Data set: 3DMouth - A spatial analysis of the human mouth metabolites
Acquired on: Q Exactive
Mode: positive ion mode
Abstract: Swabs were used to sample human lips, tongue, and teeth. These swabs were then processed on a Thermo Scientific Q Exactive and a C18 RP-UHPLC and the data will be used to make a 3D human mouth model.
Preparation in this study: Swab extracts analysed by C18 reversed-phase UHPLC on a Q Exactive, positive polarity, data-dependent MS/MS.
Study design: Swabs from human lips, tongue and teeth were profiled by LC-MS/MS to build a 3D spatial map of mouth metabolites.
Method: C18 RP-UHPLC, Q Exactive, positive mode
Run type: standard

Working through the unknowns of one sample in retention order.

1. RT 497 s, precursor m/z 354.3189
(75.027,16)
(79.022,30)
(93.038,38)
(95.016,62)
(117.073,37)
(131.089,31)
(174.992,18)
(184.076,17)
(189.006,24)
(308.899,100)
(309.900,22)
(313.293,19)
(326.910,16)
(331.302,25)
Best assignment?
Not annotated.

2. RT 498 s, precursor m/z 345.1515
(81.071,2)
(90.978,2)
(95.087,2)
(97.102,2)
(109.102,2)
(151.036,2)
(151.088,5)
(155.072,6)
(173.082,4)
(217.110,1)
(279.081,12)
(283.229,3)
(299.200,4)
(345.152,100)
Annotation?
Small ions: 109.102 C8H13+, 97.102 C7H13+, 95.087 C7H11+, 81.071 C6H9+.

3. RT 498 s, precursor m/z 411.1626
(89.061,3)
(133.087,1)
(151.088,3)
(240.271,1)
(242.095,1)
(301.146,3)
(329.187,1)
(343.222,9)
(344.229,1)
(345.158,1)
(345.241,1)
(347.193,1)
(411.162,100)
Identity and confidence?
Composition C18H28NaO9+; not identified further. Another ion of the same compound would help confirm this.

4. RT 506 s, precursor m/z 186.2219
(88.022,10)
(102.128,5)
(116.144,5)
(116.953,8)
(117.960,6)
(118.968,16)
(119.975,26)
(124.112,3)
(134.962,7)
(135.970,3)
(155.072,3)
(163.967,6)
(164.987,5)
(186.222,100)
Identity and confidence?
Best ion formula, uncertain: C12H28N+. This scan alone may not settle the call.

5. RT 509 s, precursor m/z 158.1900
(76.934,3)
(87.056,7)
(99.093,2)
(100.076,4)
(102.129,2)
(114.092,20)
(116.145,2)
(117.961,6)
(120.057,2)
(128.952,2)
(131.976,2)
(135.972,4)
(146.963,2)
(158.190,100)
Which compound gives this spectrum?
Small ions: 116.145 C7H18N+, 102.129 C6H16N+.

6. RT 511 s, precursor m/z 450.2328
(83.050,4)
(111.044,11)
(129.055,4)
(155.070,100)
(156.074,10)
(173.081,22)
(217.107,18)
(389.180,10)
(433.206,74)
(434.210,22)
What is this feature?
[M+NH4]+ of C20H32O10, probably 1,4,7,14,17,20-hexaoxacyclohexacosane-8,13,21,26-tetrone, O=C1CCCCC(=O)OCCOCCOC(=O)CCCCC(=O)OCCOCCO1. Class: Carboxylic acids and derivatives. Confidence 0.74.
Structure candidates for C20H32O10 [M+NH4]+, most likely first: 1,4,7,14,17,20-hexaoxacyclohexacosane-8,13,21,26-tetrone, O=C1CCCCC(=O)OCCOCCOC(=O)CCCCC(=O)OCCOCCO1 0.74; other 0.26
Fragment ions: 83.050 C5H7O+; 111.044 C6H7O2+; 129.055 C6H9O3+; 155.070 C8H11O3+; 173.081 C8H13O4+; 217.107 C10H17O5+; 389.180 C18H29O9+ (C2H7NO lost); 433.206 C20H33O10+ (NH3 lost)

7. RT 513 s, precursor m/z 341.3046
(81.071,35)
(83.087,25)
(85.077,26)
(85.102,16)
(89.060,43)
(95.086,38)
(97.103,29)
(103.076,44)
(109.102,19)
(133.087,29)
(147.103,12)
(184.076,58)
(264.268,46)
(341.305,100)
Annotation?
Small ions: 97.103 C7H13+, 89.060 C4H9O2+, 85.102 C6H13+, 85.077 C4H9N2+, 83.087 C6H11+, 81.071 C6H9+. Commonly read as 89.060 (polyethylene glycol unit), though other structures fit.

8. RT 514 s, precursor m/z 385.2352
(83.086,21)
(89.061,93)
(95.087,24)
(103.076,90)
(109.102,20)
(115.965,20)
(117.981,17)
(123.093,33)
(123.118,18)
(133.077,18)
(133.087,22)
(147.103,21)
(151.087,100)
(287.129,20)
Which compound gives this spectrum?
C22H34NaO4+; most likely C22H34O4 as [M+Na]+. No structure assigned. This scan alone may not settle the call. Confidence 0.78.
Structure candidates for C22H34O4 [M+Na]+, most likely first: Diheptyl phthalate, CCCCCCCOC(=O)c1ccccc1C(=O)OCCCCCCC 0.09; diheptyl benzene-1,4-dicarboxylate, CCCCCCCOC(=O)c1ccc(C(=O)OCCCCCCC)cc1 0.06; Diisoheptyl phthalate, CC(C)CCCCOC(=O)c1ccccc1C(=O)OCCCCC(C)C 0.04; other 0.81
Fragment ions: 83.086 C6H11+; 95.087 C7H11+; 103.076 C5H11O2+; 109.102 C8H13+; 123.118 C9H15+; 147.103 C7H15O3+; 287.129 C15H20NaO4+ (C7H14 lost)
